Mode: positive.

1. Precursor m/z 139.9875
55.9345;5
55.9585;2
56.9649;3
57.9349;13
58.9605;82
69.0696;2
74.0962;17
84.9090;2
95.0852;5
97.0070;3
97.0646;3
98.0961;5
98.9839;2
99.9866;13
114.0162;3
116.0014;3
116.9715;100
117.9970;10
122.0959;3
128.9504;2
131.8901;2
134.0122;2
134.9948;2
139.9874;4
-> Reads as inorganic or metal-containing ion. It comes off at 27.1 min.

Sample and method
Source: Staphylococcus aureus
Mass spectrometer: Q Exactive Plus
This injection: strain: SA113; material: purified lipoprotein Lpl1 tryptic digest; extract: trypsin digest in MeOH/H2O 1:1
Title: Staphylococcus aureus lipopeptides
Keywords: Staphylococcus aureus, lipopeptides, septic arthritis
Repository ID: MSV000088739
